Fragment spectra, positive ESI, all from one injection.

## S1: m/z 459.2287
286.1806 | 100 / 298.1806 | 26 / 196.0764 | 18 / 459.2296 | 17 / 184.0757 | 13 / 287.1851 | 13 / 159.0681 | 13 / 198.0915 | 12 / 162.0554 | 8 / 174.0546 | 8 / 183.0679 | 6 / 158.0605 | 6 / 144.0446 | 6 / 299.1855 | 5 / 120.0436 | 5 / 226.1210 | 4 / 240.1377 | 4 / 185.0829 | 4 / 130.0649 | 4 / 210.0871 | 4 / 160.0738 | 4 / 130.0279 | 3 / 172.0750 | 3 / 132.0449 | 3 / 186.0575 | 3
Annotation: C28H31N2O4+; most likely C28H30N2O4 as [M+H]+. No structure assigned. Observed at 17.3 min.
Peak assignments: 120.0436 = C7H6NO+ | 144.0446 = C9H6NO+ | 158.0605 = C10H8NO+ | 159.0681 = C10H9NO+• | 162.0554 = C9H8NO2+ | 174.0546 = C10H8NO2+ | 184.0757 = C12H10NO+ | 196.0764 = C13H10NO+ | 198.0915 = C13H12NO+ | 240.1377 = C16H18NO+ | 286.1806 = C18H24NO2+ | 298.1806 = C19H24NO2+ | 459.2296 = precursor

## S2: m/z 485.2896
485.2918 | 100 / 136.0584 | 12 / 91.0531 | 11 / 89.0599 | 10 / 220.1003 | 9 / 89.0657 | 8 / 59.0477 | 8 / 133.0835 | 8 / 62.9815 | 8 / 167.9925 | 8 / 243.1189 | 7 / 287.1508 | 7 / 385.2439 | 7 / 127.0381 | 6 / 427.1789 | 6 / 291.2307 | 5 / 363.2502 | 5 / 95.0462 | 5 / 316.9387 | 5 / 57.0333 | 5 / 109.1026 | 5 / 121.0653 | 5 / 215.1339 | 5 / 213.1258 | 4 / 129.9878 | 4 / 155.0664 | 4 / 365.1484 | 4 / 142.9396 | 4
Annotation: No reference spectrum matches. No confident formula. By mass alone: 121.0653 C8H9O+, 89.0599 C4H9O2+, 57.0333 C3H5O+. Commonly read as 89.0599 (polyethylene glycol unit), though other structures fit. Observed at 17.3 min.

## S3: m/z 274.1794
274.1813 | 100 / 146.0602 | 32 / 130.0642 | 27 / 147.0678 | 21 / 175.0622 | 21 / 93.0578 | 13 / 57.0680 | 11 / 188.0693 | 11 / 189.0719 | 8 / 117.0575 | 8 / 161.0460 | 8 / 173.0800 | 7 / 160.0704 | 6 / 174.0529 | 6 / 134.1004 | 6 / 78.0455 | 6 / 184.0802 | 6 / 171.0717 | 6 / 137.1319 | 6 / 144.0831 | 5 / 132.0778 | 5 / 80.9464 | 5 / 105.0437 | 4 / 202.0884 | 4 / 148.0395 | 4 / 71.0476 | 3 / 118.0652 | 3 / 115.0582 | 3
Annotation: C17H24NO2+; most likely C17H23NO2 as [M+H]+. No structure assigned. Observed at 17.3 min.
Peak assignments: 78.0455 = C6H6+• | 93.0578 = C6H7N+• | 117.0575 = C8H7N+• | 118.0652 = C8H8N+ | 130.0642 = C9H8N+ | 137.1319 = C10H17+ | 146.0602 = C9H8NO+ | 147.0678 = C9H9NO+• | 148.0395 = C8H6NO2+ | 175.0622 = C10H9NO2+• | 274.1813 = precursor

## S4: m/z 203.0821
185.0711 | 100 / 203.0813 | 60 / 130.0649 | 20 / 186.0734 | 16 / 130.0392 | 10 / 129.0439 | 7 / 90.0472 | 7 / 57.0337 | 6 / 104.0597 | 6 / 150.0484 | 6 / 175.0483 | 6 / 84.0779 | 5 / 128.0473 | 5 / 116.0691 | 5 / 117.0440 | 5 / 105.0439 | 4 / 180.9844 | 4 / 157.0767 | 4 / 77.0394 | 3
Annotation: Likely Vasicinone, O=c1c2ccccc2nc2n1CCC2O (C11H10N2O2, [M+H]+). This scan alone may not settle the call. Observed at 17.3 min.
Peak assignments: 57.0337 = C3H5O+ | 105.0439 = C6H5N2+ | 117.0440 = C7H5N2+ | 129.0439 = C8H5N2+ | 130.0649 = C9H8N+ | 185.0711 = C11H9N2O+ | 203.0813 = precursor
Ranked candidates for C11H10N2O2 [M+H]+: 0.75 Vasicinone, O=c1c2ccccc2nc2n1CCC2O | 0.25 other

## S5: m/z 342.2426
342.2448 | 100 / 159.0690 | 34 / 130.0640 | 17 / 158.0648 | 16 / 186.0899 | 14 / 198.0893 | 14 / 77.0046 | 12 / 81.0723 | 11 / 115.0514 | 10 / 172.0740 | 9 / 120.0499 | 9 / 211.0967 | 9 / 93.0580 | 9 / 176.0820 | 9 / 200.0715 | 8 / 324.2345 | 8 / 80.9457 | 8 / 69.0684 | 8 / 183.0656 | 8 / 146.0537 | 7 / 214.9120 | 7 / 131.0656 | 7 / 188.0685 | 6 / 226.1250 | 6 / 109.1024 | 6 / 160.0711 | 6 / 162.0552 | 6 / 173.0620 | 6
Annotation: Tentative composition C22H32NO2+. Observed at 17.3 min.

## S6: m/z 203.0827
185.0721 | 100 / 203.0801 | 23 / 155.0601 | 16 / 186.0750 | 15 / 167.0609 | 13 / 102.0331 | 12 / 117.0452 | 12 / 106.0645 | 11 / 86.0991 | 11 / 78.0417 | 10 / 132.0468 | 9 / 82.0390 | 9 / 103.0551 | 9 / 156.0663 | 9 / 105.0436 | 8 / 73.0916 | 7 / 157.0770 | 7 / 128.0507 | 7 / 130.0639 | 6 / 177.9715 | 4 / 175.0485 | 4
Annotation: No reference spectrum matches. No confident formula. Neutral losses: H2O to 185.0721, 2 H2O to 167.0609. By mass alone: 117.0452 C7H5N2+. Observed at 17.4 min.

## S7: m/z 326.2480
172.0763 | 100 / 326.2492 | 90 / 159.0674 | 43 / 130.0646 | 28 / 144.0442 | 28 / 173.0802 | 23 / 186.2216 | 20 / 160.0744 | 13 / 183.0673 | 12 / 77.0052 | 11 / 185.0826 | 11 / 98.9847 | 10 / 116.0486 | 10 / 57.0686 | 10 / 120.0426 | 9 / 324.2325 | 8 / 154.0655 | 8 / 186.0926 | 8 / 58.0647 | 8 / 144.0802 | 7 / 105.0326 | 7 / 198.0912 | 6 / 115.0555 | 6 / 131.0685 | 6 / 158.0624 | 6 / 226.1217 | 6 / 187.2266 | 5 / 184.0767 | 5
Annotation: C22H32NO+; most likely C22H31NO as [M+H]+. No structure assigned. Observed at 17.4 min.
Peak assignments: 58.0647 = C3H8N+ | 105.0326 = C7H5O+ | 116.0486 = C8H6N+ | 130.0646 = C9H8N+ | 144.0442 = C9H6NO+ | 144.0802 = C10H10N+ | 154.0655 = C11H8N+ | 159.0674 = C10H9NO+• | 172.0763 = C11H10NO+ | 184.0767 = C12H10NO+ | 198.0912 = C13H12NO+ | 326.2492 = precursor
Ranked candidates for C22H31NO [M+H]+: 0.30 2-[(E)-tridec-4-enyl]-1H-quinolin-4-one, CCCCCCCCC=CCCCc1cc(=O)c2ccccc2[nH]1 | 0.70 other

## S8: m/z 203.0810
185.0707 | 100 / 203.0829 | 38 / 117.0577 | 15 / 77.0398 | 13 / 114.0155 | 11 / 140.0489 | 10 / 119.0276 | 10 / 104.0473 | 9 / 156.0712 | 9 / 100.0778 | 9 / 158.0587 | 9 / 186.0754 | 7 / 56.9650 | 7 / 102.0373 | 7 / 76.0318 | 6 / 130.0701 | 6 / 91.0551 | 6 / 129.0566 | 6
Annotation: Likely Vasicinone, O=c1c2ccccc2nc2n1CCC2O (C11H10N2O2, [M+H]+). Observed at 17.4 min.
Peak assignments: 91.0551 = C7H7+ | 117.0577 = C8H7N+• | 140.0489 = C10H6N+ | 185.0707 = C11H9N2O+ | 203.0829 = precursor
Ranked candidates for C11H10N2O2 [M+H]+: 0.84 Vasicinone, O=c1c2ccccc2nc2n1CCC2O | 0.16 other

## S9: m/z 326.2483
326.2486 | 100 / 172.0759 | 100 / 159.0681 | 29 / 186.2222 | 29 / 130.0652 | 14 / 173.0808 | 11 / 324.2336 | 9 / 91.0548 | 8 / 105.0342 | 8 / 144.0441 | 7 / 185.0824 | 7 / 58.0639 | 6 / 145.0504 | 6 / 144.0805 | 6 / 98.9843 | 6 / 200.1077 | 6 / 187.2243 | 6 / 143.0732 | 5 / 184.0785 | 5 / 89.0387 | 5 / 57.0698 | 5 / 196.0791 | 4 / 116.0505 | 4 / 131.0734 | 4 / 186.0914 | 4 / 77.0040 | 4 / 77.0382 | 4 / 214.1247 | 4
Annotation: C22H32NO+; most likely C22H31NO as [M+H]+. No structure assigned. Observed at 17.4 min.
Peak assignments: 57.0698 = C4H9+ | 89.0387 = C7H5+ | 91.0548 = C7H7+ | 105.0342 = C7H5O+ | 116.0505 = C8H6N+ | 130.0652 = C9H8N+ | 144.0441 = C9H6NO+ | 144.0805 = C10H10N+ | 159.0681 = C10H9NO+• | 172.0759 = C11H10NO+ | 186.0914 = C12H12NO+ | 200.1077 = C13H14NO+ | 326.2486 = precursor
Ranked candidates for C22H31NO [M+H]+: 0.30 2-[(E)-tridec-4-enyl]-1H-quinolin-4-one, CCCCCCCCC=CCCCc1cc(=O)c2ccccc2[nH]1 | 0.70 other

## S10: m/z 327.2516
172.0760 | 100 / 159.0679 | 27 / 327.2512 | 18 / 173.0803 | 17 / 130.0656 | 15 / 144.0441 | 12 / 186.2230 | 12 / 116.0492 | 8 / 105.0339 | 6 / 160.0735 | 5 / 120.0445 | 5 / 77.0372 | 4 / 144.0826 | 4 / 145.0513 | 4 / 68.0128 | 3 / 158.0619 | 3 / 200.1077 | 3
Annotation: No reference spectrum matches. No confident formula. By mass alone: 116.0492 C8H6N+. Observed at 17.4 min.

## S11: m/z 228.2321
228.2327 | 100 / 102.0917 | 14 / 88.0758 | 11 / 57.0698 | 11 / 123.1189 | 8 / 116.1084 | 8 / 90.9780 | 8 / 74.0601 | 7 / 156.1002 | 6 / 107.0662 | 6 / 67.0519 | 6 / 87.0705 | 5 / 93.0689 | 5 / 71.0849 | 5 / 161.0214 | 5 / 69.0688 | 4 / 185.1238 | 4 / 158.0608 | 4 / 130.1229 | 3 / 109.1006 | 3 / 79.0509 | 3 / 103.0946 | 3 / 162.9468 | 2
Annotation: Tentatively Tetradecanamide, CCCCCCCCCCCCCC(N)=O or a related isomer (C14H29NO, [M+H]+). Observed at 17.4 min.

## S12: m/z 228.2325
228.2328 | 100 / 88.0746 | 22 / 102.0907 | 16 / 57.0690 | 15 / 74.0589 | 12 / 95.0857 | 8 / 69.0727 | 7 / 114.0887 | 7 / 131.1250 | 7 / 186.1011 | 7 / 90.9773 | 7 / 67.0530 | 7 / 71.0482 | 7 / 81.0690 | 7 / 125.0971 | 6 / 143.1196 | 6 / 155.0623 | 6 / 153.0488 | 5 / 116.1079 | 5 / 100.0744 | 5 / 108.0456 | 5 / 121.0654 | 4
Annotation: Ion formula C14H30NO+; adduct and structure open. Observed at 17.4 min.

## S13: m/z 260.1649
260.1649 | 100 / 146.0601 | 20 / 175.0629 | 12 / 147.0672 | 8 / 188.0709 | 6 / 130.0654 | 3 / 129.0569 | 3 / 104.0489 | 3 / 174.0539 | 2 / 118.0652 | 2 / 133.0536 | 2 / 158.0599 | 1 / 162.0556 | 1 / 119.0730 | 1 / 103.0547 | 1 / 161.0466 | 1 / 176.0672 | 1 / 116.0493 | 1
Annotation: Likely 2-heptyl-3-hydroxy-4(1H)-Quinolone, CCCCCCCc1nc2ccccc2c(O)c1O (C16H21NO2, [M+H]+). Observed at 17.4 min.
Peak assignments: 103.0547 = C8H7+ | 104.0489 = C7H6N+ | 118.0652 = C8H8N+ | 129.0569 = C9H7N+• | 130.0654 = C9H8N+ | 146.0601 = C9H8NO+ | 147.0672 = C9H9NO+• | 158.0599 = C10H8NO+ | 162.0556 = C9H8NO2+ | 175.0629 = C10H9NO2+• | 188.0709 = C11H10NO2+ | 260.1649 = precursor
Ranked candidates for C16H21NO2 [M+H]+: 0.71 2-heptyl-3-hydroxy-4(1H)-Quinolone, CCCCCCCc1nc2ccccc2c(O)c1O | 0.29 other

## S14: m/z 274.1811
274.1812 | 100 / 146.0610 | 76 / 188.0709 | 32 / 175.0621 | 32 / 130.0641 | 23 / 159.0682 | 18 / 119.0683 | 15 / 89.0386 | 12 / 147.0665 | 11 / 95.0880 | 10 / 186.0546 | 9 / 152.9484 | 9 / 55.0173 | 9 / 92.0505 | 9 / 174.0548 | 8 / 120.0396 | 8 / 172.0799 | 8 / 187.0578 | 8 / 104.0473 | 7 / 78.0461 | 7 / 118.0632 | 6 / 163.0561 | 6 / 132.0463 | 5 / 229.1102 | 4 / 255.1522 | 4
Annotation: Tentative composition C17H24NO2+. Observed at 17.4 min.
Peak assignments: 55.0173 = C3H3O+ | 89.0386 = C7H5+ | 146.0610 = C9H8NO+ | 159.0682 = C10H9NO+• | 174.0548 = C10H8NO2+ | 175.0621 = C10H9NO2+• | 188.0709 = C11H10NO2+ | 274.1812 = precursor
Ranked candidates for C17H23NO2 [M+H]+: 0.05 2-heptyl-1-methoxy-4(1H)-quinolinone, CCCCCCCc1cc(=O)c2ccccc2n1OC | 0.04 3-hydroxy-2-octyl-1H-quinolin-4-one, CCCCCCCCc1nc2ccccc2c(O)c1O (in silico) | 0.04 4-hydroxy-3-octyl-1H-quinolin-2-one, CCCCCCCCc1c(O)c2ccccc2[nH]c1=O | 0.87 other

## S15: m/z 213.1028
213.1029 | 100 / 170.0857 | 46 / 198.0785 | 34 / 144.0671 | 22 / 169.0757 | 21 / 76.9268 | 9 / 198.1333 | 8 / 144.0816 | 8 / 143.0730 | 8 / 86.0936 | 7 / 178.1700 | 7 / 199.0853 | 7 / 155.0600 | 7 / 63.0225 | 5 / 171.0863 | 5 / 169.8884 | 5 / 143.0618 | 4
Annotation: Ion formula C13H13N2O+; adduct and structure open. This scan alone may not settle the call. Observed at 17.4 min.

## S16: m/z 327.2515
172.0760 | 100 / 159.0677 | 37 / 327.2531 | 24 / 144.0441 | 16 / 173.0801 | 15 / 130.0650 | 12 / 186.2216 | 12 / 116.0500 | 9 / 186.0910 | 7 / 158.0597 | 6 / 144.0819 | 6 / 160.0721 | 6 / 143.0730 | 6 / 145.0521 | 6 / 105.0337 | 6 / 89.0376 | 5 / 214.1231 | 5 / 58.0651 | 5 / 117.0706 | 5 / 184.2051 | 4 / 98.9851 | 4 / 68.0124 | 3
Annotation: C22H32NO+; most likely C22H31NO as [M+H]+. No structure assigned. Likely class: Quinolines and derivatives. The selected precursor is its M+1 isotope peak. Observed at 17.4 min.

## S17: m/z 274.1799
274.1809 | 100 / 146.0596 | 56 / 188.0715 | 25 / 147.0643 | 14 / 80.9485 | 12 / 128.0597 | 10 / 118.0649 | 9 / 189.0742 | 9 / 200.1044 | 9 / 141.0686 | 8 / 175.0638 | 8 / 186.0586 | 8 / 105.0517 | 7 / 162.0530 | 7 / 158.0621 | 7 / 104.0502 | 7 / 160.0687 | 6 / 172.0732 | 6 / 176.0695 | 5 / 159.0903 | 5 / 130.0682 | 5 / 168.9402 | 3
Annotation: C17H24NO2+; most likely C17H23NO2 as [M+H]+. No structure assigned. Observed at 17.4 min.
Peak assignments: 104.0502 = C7H6N+ | 118.0649 = C8H8N+ | 146.0596 = C9H8NO+ | 175.0638 = C10H9NO2+• | 188.0715 = C11H10NO2+ | 274.1809 = precursor
Ranked candidates for C17H23NO2 [M+H]+: 0.06 2-heptyl-1-methoxy-4(1H)-quinolinone, CCCCCCCc1cc(=O)c2ccccc2n1OC | 0.05 4-hydroxy-3-octyl-1H-quinolin-2-one, CCCCCCCCc1c(O)c2ccccc2[nH]c1=O | 0.89 other

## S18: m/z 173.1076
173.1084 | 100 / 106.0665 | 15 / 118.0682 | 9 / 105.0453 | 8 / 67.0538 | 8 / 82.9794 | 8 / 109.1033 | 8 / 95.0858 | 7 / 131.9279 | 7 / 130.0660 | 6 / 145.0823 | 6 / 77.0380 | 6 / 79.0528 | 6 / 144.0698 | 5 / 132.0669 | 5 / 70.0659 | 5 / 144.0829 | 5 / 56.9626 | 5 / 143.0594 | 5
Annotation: Tentative composition C11H13N2+. Observed at 17.4 min.

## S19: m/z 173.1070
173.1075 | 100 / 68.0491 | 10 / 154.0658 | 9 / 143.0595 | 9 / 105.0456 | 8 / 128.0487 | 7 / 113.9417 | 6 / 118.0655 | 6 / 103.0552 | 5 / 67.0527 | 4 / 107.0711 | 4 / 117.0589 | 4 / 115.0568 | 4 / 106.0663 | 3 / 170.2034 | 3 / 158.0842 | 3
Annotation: Tentative composition C11H13N2+. This scan alone may not settle the call. Observed at 17.4 min.
Peak assignments: 68.0491 = C4H6N+ | 103.0552 = C8H7+ | 105.0456 = C6H5N2+ | 118.0655 = C8H8N+ | 128.0487 = C9H6N+ | 143.0595 = C9H7N2+ | 158.0842 = C10H10N2+• | 173.1075 = precursor

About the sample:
Organism: Pseudomonas aeruginosa
Mass spectrometer: timsTOF Pro
Strain: isolate F2030
Extract: methanol
Method: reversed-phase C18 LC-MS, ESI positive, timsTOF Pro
Material: bacterial cell pellet
Time: grown to OD600 about 2
Medium: LB medium
Data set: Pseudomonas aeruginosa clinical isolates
